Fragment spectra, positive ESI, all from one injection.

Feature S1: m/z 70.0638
(41.039 : 1) "C3H5+ (loss of CH3N)" | (43.054 : 1) "C3H7+ (loss of HCN)" | (68.049 : 1) | (70.065 : 100) "C4H8N+ (precursor)".
Result: Tentative composition C4H8N+. Confidence 0.88. Retention 5.9 min. Collision energy 50.

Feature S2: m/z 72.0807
(55.054 : 94) "C4H7+ (loss of NH3)" | (57.057 : 14) | (72.081 : 100) "C4H10N+ (precursor)".
Result: Ion formula C4H10N+; adduct and structure open. Confidence 1.00. Retention 5.9 min. Collision energy 50.

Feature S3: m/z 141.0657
(72.081 : 3) | (81.045 : 87) "C4H5N2+ (loss of C2H4O2)" | (95.060 : 40) "C5H7N2+ (loss of CH2O2)" | (123.055 : 100) "C6H7N2O+ (loss of H2O)" | (141.066 : 17) "C6H9N2O2+ (precursor)".
Result: Tentatively imidazole propionate, O=C(O)CCc1c[nH]cn1 (C6H8N2O2, [M+H]+). Likely class: Azoles. Confidence 0.53. Retention 5.9 min. Collision energy 50.
Structure candidates for C6H8N2O2 [M+H]+, most likely first: imidazole propionate, O=C(O)CCc1c[nH]cn1 (0.53); 2-(1,2-dihydropyrazin-2-yl)acetic acid, O=C(O)CC1C=NC=CN1 (0.05); something else (0.42)

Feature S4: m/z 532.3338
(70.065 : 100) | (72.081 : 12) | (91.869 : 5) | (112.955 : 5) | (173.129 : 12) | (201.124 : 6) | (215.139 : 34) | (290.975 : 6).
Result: Fragments with one fitting formula: 72.081 C4H10N+, 70.065 C4H8N+. Often a marker: 70.065 (proline immonium); isomers are possible. No confident formula. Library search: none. Retention 5.8 min. Collision energy 50.

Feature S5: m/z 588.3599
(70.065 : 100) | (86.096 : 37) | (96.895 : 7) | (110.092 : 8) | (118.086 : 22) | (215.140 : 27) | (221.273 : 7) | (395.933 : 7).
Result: Fragments with one fitting formula: 118.086 C5H12NO2+, 86.096 C5H12N+, 70.065 C4H8N+. Often a marker: 86.096 (leucine or isoleucine immonium), 70.065 (proline immonium); isomers are possible. No confident formula. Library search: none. Retention 5.9 min. Collision energy 50.

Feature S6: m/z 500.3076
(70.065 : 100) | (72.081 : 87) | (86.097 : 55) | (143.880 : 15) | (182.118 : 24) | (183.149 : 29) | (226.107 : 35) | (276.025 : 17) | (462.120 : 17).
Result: Fragments with one fitting formula: 86.097 C5H12N+, 72.081 C4H10N+, 70.065 C4H8N+. Often a marker: 86.097 (leucine or isoleucine immonium), 70.065 (proline immonium); isomers are possible. Candidate ion formulas, none certain: C22H46NO11+ (68% of fragment height). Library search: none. Retention 5.9 min. Collision energy 50.

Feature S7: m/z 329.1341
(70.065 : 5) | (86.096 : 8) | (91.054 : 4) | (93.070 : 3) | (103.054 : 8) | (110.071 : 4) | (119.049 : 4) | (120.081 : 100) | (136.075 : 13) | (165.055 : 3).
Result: Candidate ion formulas, none certain: C14H21N2O7+ (84% of fragment height). Top candidate: [M+H]+ of C14H20N2O7. If C14H21N2O7+: assigned ions: 136.075 C8H10NO+, 120.081 C8H10N+, 103.054 C8H7+, 91.054 C7H7+, 86.096 C5H12N+, 70.065 C4H8N+. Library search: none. The spectrum may be mixed. Retention 5.9 min. Collision energy 50.

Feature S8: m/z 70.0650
(41.039 : 1) "C3H5+ (loss of CH3N)" | (43.054 : 1) "C3H7+ (loss of HCN)" | (68.049 : 1) | (70.065 : 100) "C4H8N+ (precursor)".
Result: Ion formula C4H8N+; adduct and structure open. May be an in-source fragment. Confidence 0.99. Retention 5.9 min. Collision energy 50.

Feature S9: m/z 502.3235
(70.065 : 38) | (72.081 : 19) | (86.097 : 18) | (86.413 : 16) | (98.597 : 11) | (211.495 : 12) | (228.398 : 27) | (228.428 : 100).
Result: Tentative composition C23H44N5O7+. This spectrum alone may not be enough to confirm it. Some main peaks are unassigned, so the spectrum may be mixed. Retention 5.9 min. Collision energy 50.

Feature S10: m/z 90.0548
(44.049 : 100) "C2H6N+ (loss of CH2O2)" | (90.055 : 5) "C3H8NO2+ (precursor)".
Result: Ion formula C3H8NO2+; adduct and structure open. Likely class: Carboxylic acids and derivatives. May be an in-source fragment. Confidence 1.00. Retention 5.8 min. Collision energy 50.

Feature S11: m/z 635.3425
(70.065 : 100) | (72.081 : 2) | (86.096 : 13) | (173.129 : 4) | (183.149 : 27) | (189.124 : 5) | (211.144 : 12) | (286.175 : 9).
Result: Fragments with one fitting formula: 86.096 C5H12N+, 70.065 C4H8N+. Often a marker: 70.065 (proline immonium); isomers are possible. No confident formula. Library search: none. Retention 5.9 min. Collision energy 50.

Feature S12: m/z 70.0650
(43.054 : 1) "C3H7+ (loss of HCN)" | (68.049 : 1) | (70.065 : 100) "C4H8N+ (precursor)".
Result: Ion formula C4H8N+; adduct and structure open. May be an in-source fragment. Confidence 0.99. Retention 5.8 min. Collision energy 50.

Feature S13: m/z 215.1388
(70.065 : 100) "C4H8N+" | (215.139 : 4) "C10H19N2O3+ (precursor)".
Result: [M+H]+ of C10H18N2O3; a weak lead is H-Pro-Val-OH, CC(C)C(NC(=O)C1CCCN1)C(=O)O or something close to it. Likely class: Carboxylic acids and derivatives. A better scan would help confirm this. Confidence 0.61. Retention 5.9 min. Collision energy 50.
Structure candidates for C10H18N2O3 [M+H]+, most likely first: H-Pro-Val-OH, CC(C)C(NC(=O)C1CCCN1)C(=O)O (0.61); something else (0.39)

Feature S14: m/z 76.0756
(41.038 : 14) "C3H5+ (loss of H2O + NH3)" | (42.034 : 2) | (43.042 : 4) | (58.065 : 100) "C3H8N+ (loss of H2O)" | (76.076 : 11) "C3H10NO+ (precursor)".
Result: [M+H]+ of C3H9NO, probably 1-Amino-2-propanol, CC(O)CN. Likely class: Organonitrogen compounds. Confidence 0.71. Retention 5.9 min. Collision energy 50.
Structure candidates for C3H9NO [M+H]+, most likely first: 1-Amino-2-propanol, CC(O)CN (0.71); Alaninol, CC(N)CO (0.03); something else (0.26)

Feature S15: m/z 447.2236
(70.065 : 100) "C4H8N+" | (72.081 : 15) "C4H10N+" | (86.096 : 23) "C5H12N+" | (146.060 : 67) "C9H8NO+" | (156.897 : 4) | (158.060 : 5) "C10H8NO+" | (173.128 : 4) "C8H17N2O2+" | (183.149 : 12) "C10H19N2O+" | (237.088 : 13) "C11H13N2O4+" | (390.192 : 4).
Result: Tentative composition C22H31N4O6+. This spectrum alone may not be enough to confirm it. Confidence 0.74. Retention 5.9 min. Collision energy 50.
Structure candidates for C22H30N4O6 [M+H]+, most likely first: CC(NC(=O)C1CCCN1)C(=O)NC(Cc1ccc(O)cc1)C(=O)N1CCCC1C(=O)O (in silico) (0.05); CC(N)C(=O)N1CCCC1C(=O)NC(Cc1ccc(O)cc1)C(=O)N1CCCC1C(=O)O (in silico) (0.05); something else (0.90)

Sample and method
Mass spectrometer: Thermo Orbitrap Exploris 240
Run type: pooled QC
Run details: material: Bacterial cells
Title: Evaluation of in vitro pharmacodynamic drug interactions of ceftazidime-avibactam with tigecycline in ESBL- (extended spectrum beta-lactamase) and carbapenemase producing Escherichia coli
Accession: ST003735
